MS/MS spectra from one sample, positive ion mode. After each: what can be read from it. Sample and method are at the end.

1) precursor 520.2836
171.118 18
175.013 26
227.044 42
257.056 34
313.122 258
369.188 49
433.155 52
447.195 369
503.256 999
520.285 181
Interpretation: Formula candidates: C27H42N3O5S+ (87% of fragment height); C21H43N3NaO10+ (90% of fragment height). Mass differences fit NH3 to 503.256. Eluted at 2.0 min.

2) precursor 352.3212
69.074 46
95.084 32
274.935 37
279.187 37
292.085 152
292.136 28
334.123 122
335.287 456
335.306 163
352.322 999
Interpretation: Ion formula probably C22H42NO2+. A better scan would help confirm this. Eluted at 2.0 min.

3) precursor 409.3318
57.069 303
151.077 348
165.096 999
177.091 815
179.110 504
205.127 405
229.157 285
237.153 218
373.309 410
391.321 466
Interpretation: Mass differences fit H2O to 391.321. Low-mass fragments fit 57.069 C4H9+. Eluted at 2.0 min.

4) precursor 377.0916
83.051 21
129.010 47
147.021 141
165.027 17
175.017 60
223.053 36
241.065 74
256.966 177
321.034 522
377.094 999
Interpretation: Probably not a sample metabolite as such: iron adduct ion, FeC17H23NO5+. Confidence 0.82. Eluted at 2.1 min.

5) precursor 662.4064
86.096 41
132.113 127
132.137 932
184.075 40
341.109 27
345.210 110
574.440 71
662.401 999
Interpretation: Low-mass fragments fit 132.137 C7H18NO+, 132.113 C5H14N3O+. Eluted at 2.1 min.

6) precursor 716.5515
89.062 16
133.087 37 C6H13O3+
177.112 20 C8H17O4+
459.195 16
460.194 15
503.307 175 C22H47O12+
631.374 16
656.419 149
699.536 15
716.553 999 C36H78NO12+ (precursor)
Interpretation: Tentatively CCCCCCCCCCCCCCOCCOCCOCCOCCOCCOCCOCCOCCOCCOCCOCCO or a related isomer (C36H74O12, [M+NH4]+). A better scan would help confirm this. Confidence 0.56. Eluted at 2.1 min.
Structure candidates for C36H74O12 [M+NH4]+, most likely first: CCCCCCCCCCCCCCOCCOCCOCCOCCOCCOCCOCCOCCOCCOCCOCCO 56% | something else 44%

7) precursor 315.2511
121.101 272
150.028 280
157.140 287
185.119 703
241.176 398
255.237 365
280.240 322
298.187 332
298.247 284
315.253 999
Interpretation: Ion formula probably C18H35O4+. This spectrum alone may not be enough to confirm it. Eluted at 2.3 min.

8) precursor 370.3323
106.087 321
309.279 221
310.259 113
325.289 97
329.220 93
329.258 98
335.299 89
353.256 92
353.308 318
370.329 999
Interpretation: Ion formula C22H44NO3+; adduct and structure open. Eluted at 2.3 min.

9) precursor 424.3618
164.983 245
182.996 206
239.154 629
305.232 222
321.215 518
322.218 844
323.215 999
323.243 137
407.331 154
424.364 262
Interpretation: Ion formula probably C22H50NO6+. This spectrum alone may not be enough to confirm it. Much of the strong signal is not assigned to this ion. Eluted at 2.4 min.

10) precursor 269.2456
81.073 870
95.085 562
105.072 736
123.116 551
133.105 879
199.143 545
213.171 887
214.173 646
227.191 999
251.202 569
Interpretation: No annotation. Eluted at 2.5 min.

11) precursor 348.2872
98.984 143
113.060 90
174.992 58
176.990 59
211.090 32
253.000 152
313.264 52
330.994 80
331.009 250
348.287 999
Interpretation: Ion formula probably C20H39NNaO2+. This ion alone may not settle the call. Eluted at 2.5 min.

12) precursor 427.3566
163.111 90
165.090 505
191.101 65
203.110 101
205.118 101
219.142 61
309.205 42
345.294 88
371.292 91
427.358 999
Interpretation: Ion formula probably C29H47O2+. Eluted at 2.5 min.

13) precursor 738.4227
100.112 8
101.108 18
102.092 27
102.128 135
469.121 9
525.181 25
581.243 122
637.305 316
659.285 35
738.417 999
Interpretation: Low-mass fragments fit 102.128 C6H16N+, 102.092 C5H12NO+, 101.108 C5H13N2+. Eluted at 2.5 min.

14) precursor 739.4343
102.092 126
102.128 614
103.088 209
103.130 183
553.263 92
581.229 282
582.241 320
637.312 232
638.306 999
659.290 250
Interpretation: Low-mass fragments fit 103.088 C4H11N2O+, 102.128 C6H16N+. Eluted at 2.6 min.

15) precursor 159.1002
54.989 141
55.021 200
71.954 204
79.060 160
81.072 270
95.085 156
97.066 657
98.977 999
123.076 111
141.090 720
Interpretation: C8H15O3+; most likely C8H14O3 as [M+H]+. No structure assigned. Eluted at 2.8 min.

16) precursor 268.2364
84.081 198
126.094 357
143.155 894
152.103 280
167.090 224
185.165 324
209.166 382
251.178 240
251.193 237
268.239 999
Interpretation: Low-mass fragments fit 143.155 C8H19N2+, 84.081 C5H10N+. Eluted at 2.8 min.

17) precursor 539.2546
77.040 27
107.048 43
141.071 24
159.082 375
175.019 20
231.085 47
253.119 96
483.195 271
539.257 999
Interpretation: Mass differences fit C4H8 to 483.195. Low-mass fragments fit 141.071 C11H9+, 77.040 C6H5+. Eluted at 2.8 min.

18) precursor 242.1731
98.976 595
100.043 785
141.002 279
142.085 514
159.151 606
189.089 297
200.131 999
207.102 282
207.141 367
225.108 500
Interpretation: Unknown. Eluted at 2.9 min.

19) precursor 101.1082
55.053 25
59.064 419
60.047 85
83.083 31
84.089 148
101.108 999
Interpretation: Ion formula probably C5H13N2+. Possibly formed in the source. Eluted at 2.9 min.

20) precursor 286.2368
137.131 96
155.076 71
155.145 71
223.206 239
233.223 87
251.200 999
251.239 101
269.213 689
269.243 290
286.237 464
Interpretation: Formula candidates: C16H32NO3+ (49% of fragment height). The first would be C16H31NO3 as [M+H]+. Under C16H32NO3+: main product ions: 269.213 C16H29O3+, 251.200 C16H27O2+, 223.206 C15H27O+, 137.131 C10H17+. Mass differences fit NH3 to 269.213, H2O + NH3 to 251.200. Eluted at 3.0 min.

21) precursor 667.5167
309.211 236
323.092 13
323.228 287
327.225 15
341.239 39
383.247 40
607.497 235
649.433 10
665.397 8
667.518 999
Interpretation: Formula candidates: C36H77O6P2+ (90% of fragment height). Mass differences fit C2H4O2 to 607.497. Eluted at 3.1 min.

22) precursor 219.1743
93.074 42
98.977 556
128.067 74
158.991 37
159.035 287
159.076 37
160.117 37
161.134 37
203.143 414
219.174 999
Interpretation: Ion formula probably C15H23O+. This spectrum alone may not be enough to confirm it. Eluted at 3.1 min.

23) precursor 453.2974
327.292 999 C20H39O3+
435.273 97
Interpretation: C22H46O7P+; most likely C22H45O7P as [M+H]+. No structure assigned. A better scan would help confirm this. Confidence 0.78. Eluted at 3.1 min.
Structure candidates for C22H45O7P [M+H]+, most likely first: CCCCCCCCCCCCCCCCC(=O)OCC(O)COP(=O)(OC)OC (in silico) 11% | something else 89%

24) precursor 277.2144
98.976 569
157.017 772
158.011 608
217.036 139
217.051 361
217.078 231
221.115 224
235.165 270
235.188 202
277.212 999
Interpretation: No confident match or formula. Eluted at 3.2 min.

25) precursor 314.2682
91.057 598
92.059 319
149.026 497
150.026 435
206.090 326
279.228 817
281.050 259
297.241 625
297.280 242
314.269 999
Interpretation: Mass differences fit NH3 to 297.241. Eluted at 3.2 min.

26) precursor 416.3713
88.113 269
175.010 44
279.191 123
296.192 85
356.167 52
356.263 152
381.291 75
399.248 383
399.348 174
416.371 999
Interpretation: Mass differences fit NH3 to 399.348. Low-mass fragments fit 88.113 C5H14N+. Eluted at 3.2 min.

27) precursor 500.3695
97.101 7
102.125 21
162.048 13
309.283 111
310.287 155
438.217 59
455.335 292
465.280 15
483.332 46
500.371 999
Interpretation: Ion formula probably C29H51NNaO4+. This ion alone may not settle the call. Confidence 0.65. Eluted at 3.3 min.

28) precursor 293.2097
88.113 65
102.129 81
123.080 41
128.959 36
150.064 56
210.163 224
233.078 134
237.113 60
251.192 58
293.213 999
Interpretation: Low-mass fragments fit 102.129 C6H16N+, 88.113 C5H14N+. Eluted at 3.3 min.

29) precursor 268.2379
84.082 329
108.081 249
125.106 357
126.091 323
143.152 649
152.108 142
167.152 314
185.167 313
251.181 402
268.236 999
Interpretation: Low-mass fragments fit 152.108 C9H14NO+, 84.082 C5H10N+. Eluted at 3.3 min.

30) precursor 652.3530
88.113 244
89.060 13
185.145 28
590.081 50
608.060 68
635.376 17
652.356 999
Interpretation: Low-mass fragments fit 89.060 C4H9O2+, 88.113 C5H14N+. Eluted at 3.4 min.

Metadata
Organism or sample type: Homo sapiens
Material: white adipose tissue
Time: 7 days
Method: positive ion mode
Dose: 1 uM
Study: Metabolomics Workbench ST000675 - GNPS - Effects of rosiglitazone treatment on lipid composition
